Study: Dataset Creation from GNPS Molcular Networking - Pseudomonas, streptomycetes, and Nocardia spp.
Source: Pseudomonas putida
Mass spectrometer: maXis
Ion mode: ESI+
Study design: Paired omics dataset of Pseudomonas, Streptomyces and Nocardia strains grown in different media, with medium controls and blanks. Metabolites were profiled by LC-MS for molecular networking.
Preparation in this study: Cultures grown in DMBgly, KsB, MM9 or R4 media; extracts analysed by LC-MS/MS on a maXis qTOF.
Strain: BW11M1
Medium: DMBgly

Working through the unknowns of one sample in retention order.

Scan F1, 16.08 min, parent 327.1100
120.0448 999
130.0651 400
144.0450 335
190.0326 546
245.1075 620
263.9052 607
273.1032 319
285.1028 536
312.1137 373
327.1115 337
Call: Low-mass fragments fit 130.0651 C9H8N+. Possible markers: 130.0651 (indole methylene).

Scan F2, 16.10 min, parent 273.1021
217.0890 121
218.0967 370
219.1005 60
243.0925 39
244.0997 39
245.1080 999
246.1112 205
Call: C18H13N2O+; most likely C18H12N2O as [M+H]+. No structure assigned.
Peaks:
- 245.1080 C17H13N2+ loss of CO
- 218.0967 C16H12N+ loss of C2HNO
- 217.0890 C16H11N+•

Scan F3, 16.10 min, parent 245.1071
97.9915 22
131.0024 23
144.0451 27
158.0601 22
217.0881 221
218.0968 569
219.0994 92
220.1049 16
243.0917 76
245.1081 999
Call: Ion formula probably C17H13N2+. The call may need more than this one scan.
Peaks:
- 245.1081 C17H13N2+ (precursor)
- 218.0968 C16H12N+ loss of HCN
- 217.0881 C16H11N+•

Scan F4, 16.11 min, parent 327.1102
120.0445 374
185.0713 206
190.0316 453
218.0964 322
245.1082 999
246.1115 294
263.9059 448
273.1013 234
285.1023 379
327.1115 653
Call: No annotation.

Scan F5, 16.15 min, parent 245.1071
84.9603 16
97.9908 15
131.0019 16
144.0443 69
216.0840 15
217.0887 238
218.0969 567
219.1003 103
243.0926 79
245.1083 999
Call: Ion formula probably C17H13N2+. The call may need more than this one scan.
Peaks:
- 245.1083 C17H13N2+ (precursor)
- 218.0969 C16H12N+ loss of HCN
- 217.0887 C16H11N+•

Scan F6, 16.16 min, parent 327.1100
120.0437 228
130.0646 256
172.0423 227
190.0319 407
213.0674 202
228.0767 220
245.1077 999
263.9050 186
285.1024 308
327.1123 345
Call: No annotation.

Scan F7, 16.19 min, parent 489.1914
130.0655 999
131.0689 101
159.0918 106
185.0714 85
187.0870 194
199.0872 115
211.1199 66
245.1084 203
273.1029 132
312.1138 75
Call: Low-mass fragments fit 159.0918 C10H11N2+, 130.0655 C9H8N+. Possible markers: 130.0655 (indole methylene).

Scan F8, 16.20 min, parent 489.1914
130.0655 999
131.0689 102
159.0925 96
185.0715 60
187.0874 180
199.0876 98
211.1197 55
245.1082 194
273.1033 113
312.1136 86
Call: Low-mass fragments fit 159.0925 C10H11N2+, 130.0655 C9H8N+. Possible markers: 130.0655 (indole methylene). Ranked ion formulas (unconfirmed): C30H25N4O3+ (score 0.13, explains 97%).

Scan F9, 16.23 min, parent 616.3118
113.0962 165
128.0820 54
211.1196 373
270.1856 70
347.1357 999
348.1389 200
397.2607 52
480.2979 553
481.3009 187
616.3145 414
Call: Low-mass fragments fit 128.0820 C5H10N3O+, 113.0962 C7H13O+.

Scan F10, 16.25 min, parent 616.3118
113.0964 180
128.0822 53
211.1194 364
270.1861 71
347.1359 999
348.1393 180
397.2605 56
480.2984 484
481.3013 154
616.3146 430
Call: Low-mass fragments fit 128.0822 C5H10N3O+, 113.0964 C7H13O+.

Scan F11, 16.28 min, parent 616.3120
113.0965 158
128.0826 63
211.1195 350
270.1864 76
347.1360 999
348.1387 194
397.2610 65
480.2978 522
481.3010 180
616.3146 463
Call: Low-mass fragments fit 113.0965 C7H13O+.

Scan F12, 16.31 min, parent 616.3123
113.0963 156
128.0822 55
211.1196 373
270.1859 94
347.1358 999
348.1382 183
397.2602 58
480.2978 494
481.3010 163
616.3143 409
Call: Low-mass fragments fit 128.0822 C5H10N3O+, 113.0963 C7H13O+.

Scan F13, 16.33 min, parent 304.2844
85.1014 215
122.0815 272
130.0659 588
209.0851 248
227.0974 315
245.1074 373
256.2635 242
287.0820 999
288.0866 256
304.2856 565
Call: Ion formula C17H38NO3+; adduct and structure open. This scan alone may not settle the call. Some main peaks are unassigned, so the spectrum may be mixed.

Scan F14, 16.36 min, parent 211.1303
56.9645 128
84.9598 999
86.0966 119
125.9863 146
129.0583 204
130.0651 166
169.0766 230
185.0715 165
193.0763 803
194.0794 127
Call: Low-mass fragments fit 86.0966 C5H12N+.

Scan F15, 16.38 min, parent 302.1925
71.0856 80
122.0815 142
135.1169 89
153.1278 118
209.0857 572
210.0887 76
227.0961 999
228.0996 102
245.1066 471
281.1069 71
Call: Low-mass fragments fit 135.1169 C10H15+, 122.0815 C4H12NO3+, 71.0856 C5H11+.

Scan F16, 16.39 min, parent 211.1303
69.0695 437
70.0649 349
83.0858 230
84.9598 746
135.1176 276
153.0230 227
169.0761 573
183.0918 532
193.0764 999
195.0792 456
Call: Low-mass fragments fit 83.0858 C6H11+, 69.0695 C5H9+.

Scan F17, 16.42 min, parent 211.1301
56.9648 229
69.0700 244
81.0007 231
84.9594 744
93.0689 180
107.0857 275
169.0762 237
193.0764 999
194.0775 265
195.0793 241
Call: Low-mass fragments fit 69.0700 C5H9+.

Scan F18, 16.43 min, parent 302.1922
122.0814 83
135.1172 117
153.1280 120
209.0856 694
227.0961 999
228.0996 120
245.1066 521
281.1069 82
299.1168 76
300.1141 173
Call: Low-mass fragments fit 153.1280 C10H17O+, 135.1172 C10H15+, 122.0814 C4H12NO3+.

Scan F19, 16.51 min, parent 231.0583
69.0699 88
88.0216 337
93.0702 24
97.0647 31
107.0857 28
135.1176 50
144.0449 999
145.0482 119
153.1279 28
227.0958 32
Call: [M+H]+ of C12H10N2OS; best candidate, uncertain: 3-(4,5-dihydro-1,3-thiazole-2-carbonyl)-1H-indole, O=C(C1=NCCS1)c1c[nH]c2ccccc12. Likely class: Indoles and derivatives.
Structure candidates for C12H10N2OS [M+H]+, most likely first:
- 3-(4,5-dihydro-1,3-thiazole-2-carbonyl)-1H-indole, O=C(C1=NCCS1)c1c[nH]c2ccccc12: 0.54
- none of these: 0.46
Peaks:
- 144.0449 C9H6NO+ loss of C3H5NS
- 88.0216 C3H6NS+

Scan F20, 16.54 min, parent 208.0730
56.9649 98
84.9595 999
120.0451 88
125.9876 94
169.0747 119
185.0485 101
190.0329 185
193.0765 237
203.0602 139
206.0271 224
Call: Ion formula C12H11NNaO+; adduct and structure open. This ion alone may not settle the call. Some main peaks are unassigned, so the spectrum may be mixed.

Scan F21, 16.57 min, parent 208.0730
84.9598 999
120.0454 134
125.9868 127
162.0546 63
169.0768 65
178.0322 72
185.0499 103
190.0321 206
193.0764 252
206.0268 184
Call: Ion formula C12H11NNaO+; adduct and structure open. This ion alone may not settle the call. Some main peaks are unassigned, so the spectrum may be mixed.

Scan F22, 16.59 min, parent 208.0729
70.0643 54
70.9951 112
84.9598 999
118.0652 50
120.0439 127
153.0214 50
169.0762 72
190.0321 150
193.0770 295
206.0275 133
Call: Ion formula C12H11NNaO+; adduct and structure open. This ion alone may not settle the call. Some main peaks are unassigned, so the spectrum may be mixed.

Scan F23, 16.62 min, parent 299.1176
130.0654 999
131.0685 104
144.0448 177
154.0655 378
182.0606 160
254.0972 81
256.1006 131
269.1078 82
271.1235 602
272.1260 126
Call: C20H15N2O+; most likely C20H14N2O as [M+H]+. No structure assigned. Likely class: Indoles and derivatives.
Structure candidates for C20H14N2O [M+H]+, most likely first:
- O=C1Cc2c([nH]c3ccccc23)C=Cc2c1[nH]c1ccccc21 (in silico): 0.09
- O=C1C(=Cc2c[nH]c3ccccc23)Cc2c1[nH]c1ccccc21 (in silico): 0.03
- none of these: 0.88
Peaks:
- 271.1235 C19H15N2+ loss of CO
- 269.1078 C19H13N2+ loss of CH2O
- 256.1006 C18H12N2+•
- 254.0972 C19H12N+ loss of CH3NO
- 182.0606 C12H8NO+
- 154.0655 C11H8N+
- 144.0448 C9H6NO+
- 130.0654 C9H8N+

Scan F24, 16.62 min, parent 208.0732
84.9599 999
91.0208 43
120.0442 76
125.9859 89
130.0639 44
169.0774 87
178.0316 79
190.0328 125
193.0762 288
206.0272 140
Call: Ion formula probably C12H11NNaO+. This ion alone may not settle the call. Some main peaks are unassigned, so the spectrum may be mixed.

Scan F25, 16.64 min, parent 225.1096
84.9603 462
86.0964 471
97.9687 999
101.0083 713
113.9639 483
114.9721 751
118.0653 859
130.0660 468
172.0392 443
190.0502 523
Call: Low-mass fragments fit 118.0653 C8H8N+, 86.0964 C5H12N+. Possible markers: 86.0964 (leucine or isoleucine immonium).

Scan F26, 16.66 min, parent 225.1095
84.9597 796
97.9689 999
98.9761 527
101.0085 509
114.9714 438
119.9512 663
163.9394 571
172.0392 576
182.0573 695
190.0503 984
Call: Not annotated.

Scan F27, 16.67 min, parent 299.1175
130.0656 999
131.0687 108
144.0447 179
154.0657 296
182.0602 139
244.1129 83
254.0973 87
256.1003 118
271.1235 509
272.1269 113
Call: C20H15N2O+; most likely C20H14N2O as [M+H]+. No structure assigned. Likely class: Indoles and derivatives.
Structure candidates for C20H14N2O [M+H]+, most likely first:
- O=C1Cc2c([nH]c3ccccc23)C=Cc2c1[nH]c1ccccc21 (in silico): 0.09
- O=C1C(=Cc2c[nH]c3ccccc23)Cc2c1[nH]c1ccccc21 (in silico): 0.03
- none of these: 0.88
Peaks:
- 271.1235 C19H15N2+ loss of CO
- 256.1003 C18H12N2+•
- 254.0973 C19H12N+ loss of CH3NO
- 244.1129 C18H14N+ loss of C2HNO
- 182.0602 C12H8NO+
- 154.0657 C11H8N+
- 144.0447 C9H6NO+
- 130.0656 C9H8N+

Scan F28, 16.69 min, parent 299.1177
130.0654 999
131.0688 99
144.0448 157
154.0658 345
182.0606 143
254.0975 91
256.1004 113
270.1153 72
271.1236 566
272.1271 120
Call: C20H15N2O+; most likely C20H14N2O as [M+H]+. No structure assigned. Likely class: Indoles and derivatives.
Structure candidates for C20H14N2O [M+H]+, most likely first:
- O=C1Cc2c([nH]c3ccccc23)C=Cc2c1[nH]c1ccccc21 (in silico): 0.09
- O=C1C(=Cc2c[nH]c3ccccc23)Cc2c1[nH]c1ccccc21 (in silico): 0.03
- none of these: 0.88
Peaks:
- 271.1236 C19H15N2+ loss of CO
- 256.1004 C18H12N2+•
- 254.0975 C19H12N+ loss of CH3NO
- 182.0606 C12H8NO+
- 154.0658 C11H8N+
- 144.0448 C9H6NO+
- 130.0654 C9H8N+

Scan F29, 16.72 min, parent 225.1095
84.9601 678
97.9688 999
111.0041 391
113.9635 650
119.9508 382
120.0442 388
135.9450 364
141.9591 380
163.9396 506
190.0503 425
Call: No confident match or formula.

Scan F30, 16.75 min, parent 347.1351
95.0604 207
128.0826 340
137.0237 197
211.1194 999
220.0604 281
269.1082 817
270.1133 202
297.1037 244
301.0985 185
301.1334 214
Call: C16H19N4O5+; most likely C16H18N4O5 as [M+H]+. No structure assigned.
Structure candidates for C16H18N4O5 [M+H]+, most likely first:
- CC1OC(c2cccc(O)c2O)=NC1C(=O)N(O)CCc1c[nH]cn1: 0.09
- OPV, CC1ON(CCc2cnc[nH]2)C(=O)C1NC(=O)c1cccc(O)c1O: 0.09
- none of these: 0.82
Peaks:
- 220.0604 C11H10NO4+
- 211.1194 C9H15N4O2+
- 137.0237 C7H5O3+
- 128.0826 C5H10N3O+
- 95.0604 C5H7N2+

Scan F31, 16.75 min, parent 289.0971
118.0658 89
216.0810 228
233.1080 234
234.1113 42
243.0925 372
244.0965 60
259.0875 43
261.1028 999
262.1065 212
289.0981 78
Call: C18H13N2O2+; most likely C18H12N2O2 as [M+H]+. No structure assigned. Likely class: Indoles and derivatives.
Structure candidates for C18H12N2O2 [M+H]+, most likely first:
- 2-(3-formyl-1H-indol-2-yl)-1H-indole-3-carbaldehyde, O=Cc1c(-c2[nH]c3ccccc3c2C=O)[nH]c2ccccc12: 0.11
- O=CC(=C1C(=O)Nc2ccccc21)c1c[nH]c2ccccc12 (in silico): 0.08
- 1,2-Bis(1H-indol-3-yl)ethane-1,2-dione, O=C(C(=O)c1c[nH]c2ccccc12)c1c[nH]c2ccccc12: 0.04
- none of these: 0.77
Peaks:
- 289.0981 C18H13N2O2+ (precursor)
- 261.1028 C17H13N2O+ loss of CO
- 259.0875 C17H11N2O+ loss of CH2O
- 243.0925 C17H11N2+ loss of CH2O2
- 233.1080 C16H13N2+ loss of C2O2
- 216.0810 C16H10N+ loss of C2H3NO2
- 118.0658 C8H8N+

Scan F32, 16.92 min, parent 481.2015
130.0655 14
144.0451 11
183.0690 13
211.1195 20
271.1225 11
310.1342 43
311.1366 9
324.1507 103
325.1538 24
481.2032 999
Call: Low-mass fragments fit 130.0655 C9H8N+.

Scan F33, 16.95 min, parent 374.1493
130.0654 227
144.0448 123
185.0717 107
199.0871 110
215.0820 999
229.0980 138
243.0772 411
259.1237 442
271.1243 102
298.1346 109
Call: Probably not a sample metabolite as such: calcium adduct ion, CaC18H26N2O4+.

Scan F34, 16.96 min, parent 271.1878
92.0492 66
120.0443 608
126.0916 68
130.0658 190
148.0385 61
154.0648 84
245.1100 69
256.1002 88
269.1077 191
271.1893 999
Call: Low-mass fragments fit 92.0492 C6H6N+.
